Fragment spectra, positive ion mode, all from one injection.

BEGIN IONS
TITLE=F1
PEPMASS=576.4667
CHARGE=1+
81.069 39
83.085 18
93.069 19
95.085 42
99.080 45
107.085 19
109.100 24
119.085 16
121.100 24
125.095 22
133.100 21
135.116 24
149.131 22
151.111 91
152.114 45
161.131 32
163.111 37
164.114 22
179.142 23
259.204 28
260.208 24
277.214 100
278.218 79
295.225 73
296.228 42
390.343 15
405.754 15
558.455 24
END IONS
Tentative composition C36H63O5+. What was isolated is the M+1 isotope of that ion. Estimated probability 0.67. RT 8.4 min. Energy setting: 27.

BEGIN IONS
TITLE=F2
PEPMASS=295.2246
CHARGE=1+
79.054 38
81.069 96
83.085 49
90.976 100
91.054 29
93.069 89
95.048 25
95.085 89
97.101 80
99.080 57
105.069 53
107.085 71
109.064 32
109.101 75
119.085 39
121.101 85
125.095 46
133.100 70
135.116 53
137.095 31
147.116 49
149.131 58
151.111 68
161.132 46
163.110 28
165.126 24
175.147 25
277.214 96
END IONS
Composition C18H31O3+; not identified further. Estimated probability 0.99. RT 8.4 min. Energy setting: 27.
Peak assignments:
79.054 = C6H7+
81.069 = C6H9+
83.085 = C6H11+
91.054 = C7H7+
93.069 = C7H9+
95.048 = C6H7O+
95.085 = C7H11+
97.101 = C7H13+
99.080 = C6H11O+
105.069 = C8H9+
107.085 = C8H11+
109.064 = C7H9O+
109.101 = C8H13+
119.085 = C9H11+
121.101 = C9H13+
125.095 = C8H13O+
133.100 = C10H13+
135.116 = C10H15+
137.095 = C9H13O+
147.116 = C11H15+
149.131 = C11H17+
151.111 = C10H15O+
161.132 = C12H17+
163.110 = C11H15O+
165.126 = C11H17O+
175.147 = C13H19+
277.214 = C18H29O2+

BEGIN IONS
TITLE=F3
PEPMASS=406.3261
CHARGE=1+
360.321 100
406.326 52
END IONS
Composition C23H45NNaO3+; not identified further. A better scan would help confirm this. Estimated probability 0.92. RT 8.4 min. Energy setting: 27.
Possible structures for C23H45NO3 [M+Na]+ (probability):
0.19 Serinolamide A, CCCCCCCCCCCCCC=CCCC(=O)N(C)C(CO)COC
0.04 11-(dodecanoylamino)undecanoic acid, CCCCCCCCCCCC(=O)NCCCCCCCCCCC(=O)O
0.77 other
Peak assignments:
360.321 = C22H43NNaO+
406.326 = C23H45NNaO3+ (precursor)

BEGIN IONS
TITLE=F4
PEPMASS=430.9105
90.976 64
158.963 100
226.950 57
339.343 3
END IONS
Reads as inorganic or metal-containing ion. Estimated probability 0.80. RT 8.4 min. Energy setting: 27.

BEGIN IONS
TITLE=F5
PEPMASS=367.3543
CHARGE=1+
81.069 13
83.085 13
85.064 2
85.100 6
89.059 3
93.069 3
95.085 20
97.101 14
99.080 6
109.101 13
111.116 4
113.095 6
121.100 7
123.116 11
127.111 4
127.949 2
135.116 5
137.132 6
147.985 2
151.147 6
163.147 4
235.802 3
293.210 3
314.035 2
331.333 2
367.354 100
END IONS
C24H47O2+; most likely C24H46O2 as [M+H]+. No structure assigned. Estimated probability 0.85. RT 8.4 min. Energy setting: 27.
Peak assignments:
81.069 = C6H9+
83.085 = C6H11+
85.064 = C5H9O+
85.100 = C6H13+
93.069 = C7H9+
95.085 = C7H11+
97.101 = C7H13+
99.080 = C6H11O+
109.101 = C8H13+
111.116 = C8H15+
113.095 = C7H13O+
121.100 = C9H13+
123.116 = C9H15+
127.111 = C8H15O+
135.116 = C10H15+
137.132 = C10H17+
151.147 = C11H19+
163.147 = C12H19+
331.333 = C24H43+
367.354 = C24H47O2+ (precursor)

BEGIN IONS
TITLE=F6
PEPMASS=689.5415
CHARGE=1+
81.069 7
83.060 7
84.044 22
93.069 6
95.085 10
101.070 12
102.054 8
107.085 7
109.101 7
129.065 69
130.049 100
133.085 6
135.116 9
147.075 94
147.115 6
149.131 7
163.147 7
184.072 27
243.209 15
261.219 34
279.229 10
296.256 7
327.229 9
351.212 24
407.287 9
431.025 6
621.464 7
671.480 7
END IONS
C41H73N2O6+; most likely C41H72N2O6 as [M+H]+. No structure assigned. Likely class: Carboxylic acids and derivatives. Estimated probability 0.87. RT 8.4 min. Energy setting: 27.
Possible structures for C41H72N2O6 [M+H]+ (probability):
0.07 CCCCCCCCC=CCCCCCCCC(=O)OC(C)CCCC=CCC=CCCCCCCCC(=O)NC(CCC(N)=O)C(=O)O (in silico)
0.05 CCCCCC=CCC=CC(CCCCCCC(=O)NC(CCC(N)=O)C(=O)O)OC(=O)CCCCCCCC=CCCCCCCCC (in silico)
0.88 other
Peak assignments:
81.069 = C6H9+
83.060 = C4H7N2+
84.044 = C4H6NO+
93.069 = C7H9+
95.085 = C7H11+
101.070 = C4H9N2O+
102.054 = C4H8NO2+
107.085 = C8H11+
109.101 = C8H13+
129.065 = C5H9N2O2+
130.049 = C5H8NO3+
135.116 = C10H15+
147.075 = C5H11N2O3+
147.115 = C11H15+
149.131 = C11H17+
163.147 = C12H19+
243.209 = C18H27+
261.219 = C18H29O+
296.256 = C18H34NO2+
327.229 = C22H31O2+
407.287 = C23H39N2O4+

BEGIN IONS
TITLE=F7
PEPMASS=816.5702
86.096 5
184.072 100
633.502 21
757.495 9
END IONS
Likely the lipid PC 36:3;O2 (C44H82NO10P, [M+H]+). A better scan would help confirm this. Estimated probability 0.81. RT 8.5 min. Energy setting: 27.
Peak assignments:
86.096 = C5H12N+
184.072 = C5H15NO4P+
757.495 = C41H74O10P+

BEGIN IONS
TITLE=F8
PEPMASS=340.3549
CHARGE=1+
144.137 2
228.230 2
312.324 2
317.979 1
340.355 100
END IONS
Tentative composition C22H46NO+. Estimated probability 0.60. RT 8.5 min. Energy setting: 27.
Possible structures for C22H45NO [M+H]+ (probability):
0.30 N-octyltetradecanamide, CCCCCCCCCCCCCC(=O)NCCCCCCCC
0.04 N-tetradecyloctanamide, CCCCCCCCCCCCCCNC(=O)CCCCCCC
0.66 other
Peak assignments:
144.137 = C8H18NO+
228.230 = C14H30NO+
312.324 = C20H42NO+
340.355 = C22H46NO+ (precursor)

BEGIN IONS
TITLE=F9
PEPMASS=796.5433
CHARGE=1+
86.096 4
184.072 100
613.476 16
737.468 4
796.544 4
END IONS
Tentative composition C42H80NNaO9P+. This ion alone may not settle the call. Estimated probability 0.80. RT 8.5 min. Energy setting: 27.
Peak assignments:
86.096 = C5H12N+
796.544 = C42H80NNaO9P+ (precursor)

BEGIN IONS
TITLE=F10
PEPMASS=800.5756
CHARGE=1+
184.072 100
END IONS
Tentative composition C44H83NO9P+. Estimated probability 0.88. RT 8.5 min. Energy setting: 27.
Peak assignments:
184.072 = C5H15NO4P+

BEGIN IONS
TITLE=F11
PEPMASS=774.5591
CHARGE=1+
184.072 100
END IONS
C42H81NO9P+; most likely C42H80NO9P as [M+H]+. No structure assigned. Estimated probability 0.85. RT 8.5 min. Energy setting: 27.
Peak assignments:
184.072 = C5H15NO4P+

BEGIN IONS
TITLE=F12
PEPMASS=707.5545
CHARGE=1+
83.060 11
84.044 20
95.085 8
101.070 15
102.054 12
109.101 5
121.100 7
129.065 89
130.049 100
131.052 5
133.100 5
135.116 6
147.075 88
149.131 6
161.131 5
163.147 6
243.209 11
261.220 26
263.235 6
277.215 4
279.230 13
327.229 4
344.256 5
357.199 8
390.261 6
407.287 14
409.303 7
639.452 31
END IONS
Tentative composition C41H75N2O7+. Estimated probability 0.59. RT 8.5 min. Energy setting: 27.
Peak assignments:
83.060 = C4H7N2+
84.044 = C4H6NO+
95.085 = C7H11+
101.070 = C4H9N2O+
102.054 = C4H8NO2+
109.101 = C8H13+
121.100 = C9H13+
129.065 = C5H9N2O2+
130.049 = C5H8NO3+
133.100 = C10H13+
135.116 = C10H15+
147.075 = C5H11N2O3+
149.131 = C11H17+
161.131 = C12H17+
163.147 = C12H19+
243.209 = C18H27+
261.220 = C18H29O+
263.235 = C18H31O+
279.230 = C18H31O2+
327.229 = C22H31O2+
344.256 = C22H34NO2+
357.199 = C17H29N2O6+
390.261 = C23H36NO4+
407.287 = C23H39N2O4+
409.303 = C23H41N2O4+

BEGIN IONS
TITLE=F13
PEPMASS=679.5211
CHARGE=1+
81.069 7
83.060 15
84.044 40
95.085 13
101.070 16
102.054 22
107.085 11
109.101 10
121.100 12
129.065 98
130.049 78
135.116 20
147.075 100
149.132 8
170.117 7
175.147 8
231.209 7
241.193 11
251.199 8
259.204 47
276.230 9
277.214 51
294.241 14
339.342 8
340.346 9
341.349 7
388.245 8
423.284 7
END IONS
Fragments with one fitting formula: 149.132 C11H17+, 135.116 C10H15+, 130.049 C5H8NO3+, 121.100 C9H13+, 109.101 C8H13+, 107.085 C8H11+, 102.054 C4H8NO2+, 101.070 C4H9N2O+, 95.085 C7H11+, 84.044 C4H6NO+, 83.060 C4H7N2+, 81.069 C6H9+. Formula: undetermined. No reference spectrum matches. RT 8.5 min. Energy setting: 27.

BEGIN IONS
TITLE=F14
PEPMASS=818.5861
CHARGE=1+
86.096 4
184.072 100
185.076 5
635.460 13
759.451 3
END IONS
Likely the lipid PC 36:2;O2 (C44H84NO10P, [M+H]+). A better scan would help confirm this. Estimated probability 0.76. RT 8.5 min. Energy setting: 27.
Peak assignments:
184.072 = C5H15NO4P+
635.460 = C34H68O8P+

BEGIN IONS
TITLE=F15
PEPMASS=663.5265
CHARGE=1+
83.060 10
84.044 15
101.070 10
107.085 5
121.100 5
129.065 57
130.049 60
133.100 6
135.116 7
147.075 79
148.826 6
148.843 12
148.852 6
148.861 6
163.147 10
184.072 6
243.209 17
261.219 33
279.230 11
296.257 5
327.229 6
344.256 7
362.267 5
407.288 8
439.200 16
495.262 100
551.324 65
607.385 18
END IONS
C39H71N2O6+; most likely C39H70N2O6 as [M+H]+. No structure assigned. Likely class: Carboxylic acids and derivatives. A better scan would help confirm this. Estimated probability 0.86. RT 8.6 min. Energy setting: 27.
Possible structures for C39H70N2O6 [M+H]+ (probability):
0.15 CCCCCC=CCC=CC(CCCCCCC(=O)NC(CCC(N)=O)C(=O)O)OC(=O)CCCCCCCCCCCCCCC (in silico)
0.85 other
Peak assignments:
83.060 = C4H7N2+
84.044 = C4H6NO+
101.070 = C4H9N2O+
107.085 = C8H11+
121.100 = C9H13+
129.065 = C5H9N2O2+
130.049 = C5H8NO3+
133.100 = C10H13+
135.116 = C10H15+
147.075 = C5H11N2O3+
163.147 = C12H19+
243.209 = C18H27+
261.219 = C18H29O+
279.230 = C18H31O2+
296.257 = C18H34NO2+
327.229 = C22H31O2+
344.256 = C22H34NO2+
362.267 = C22H36NO3+
407.288 = C23H39N2O4+

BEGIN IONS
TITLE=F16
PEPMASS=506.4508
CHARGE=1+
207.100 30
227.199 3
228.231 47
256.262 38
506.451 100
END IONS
Tentative composition C30H61NNaO3+. This ion alone may not settle the call. Estimated probability 0.60. RT 8.6 min. Energy setting: 27.
Peak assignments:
227.199 = C14H27O2+
228.231 = C14H30NO+
256.262 = C16H34NO+
506.451 = C30H61NNaO3+ (precursor)

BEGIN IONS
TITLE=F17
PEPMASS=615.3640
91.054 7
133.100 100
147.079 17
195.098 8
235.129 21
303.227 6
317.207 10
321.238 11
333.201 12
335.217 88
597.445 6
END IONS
Fragments with one fitting formula: 133.100 C10H13+, 91.054 C7H7+. Formula: undetermined. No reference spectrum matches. The spectrum may be mixed. RT 8.6 min. Energy setting: 27.

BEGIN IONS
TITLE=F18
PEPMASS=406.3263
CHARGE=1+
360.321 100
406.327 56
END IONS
Composition C23H45NNaO3+; not identified further. A better scan would help confirm this. Estimated probability 0.94. RT 8.6 min. Energy setting: 27.
Possible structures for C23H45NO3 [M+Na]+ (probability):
0.19 Serinolamide A, CCCCCCCCCCCCCC=CCCC(=O)N(C)C(CO)COC
0.04 11-(dodecanoylamino)undecanoic acid, CCCCCCCCCCCC(=O)NCCCCCCCCCCC(=O)O
0.77 other
Peak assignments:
360.321 = C22H43NNaO+
406.327 = C23H45NNaO3+ (precursor)

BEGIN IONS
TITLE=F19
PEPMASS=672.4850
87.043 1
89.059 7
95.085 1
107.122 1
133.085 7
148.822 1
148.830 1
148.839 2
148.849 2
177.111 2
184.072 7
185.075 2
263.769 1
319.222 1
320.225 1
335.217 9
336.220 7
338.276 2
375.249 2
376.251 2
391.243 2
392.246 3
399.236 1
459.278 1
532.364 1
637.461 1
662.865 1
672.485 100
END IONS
Fragments with one fitting formula: 95.085 C7H11+, 89.059 C4H9O2+, 87.043 C4H7O2+. Formula: undetermined. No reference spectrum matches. RT 8.6 min. Energy setting: 27.

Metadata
Species: Helicoverpa armigera
Mass spectrometer: Thermo Fusion Tribrid Orbitrap
Study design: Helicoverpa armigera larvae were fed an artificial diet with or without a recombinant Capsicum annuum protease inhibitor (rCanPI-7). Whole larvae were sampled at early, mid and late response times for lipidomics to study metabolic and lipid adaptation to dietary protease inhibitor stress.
Sample: medium: artificial diet; method: positive mode; treatment: artificial diet with rCanPI-7 protease inhibitor; material: whole larvae; time: mid response (12-24 h)
Project: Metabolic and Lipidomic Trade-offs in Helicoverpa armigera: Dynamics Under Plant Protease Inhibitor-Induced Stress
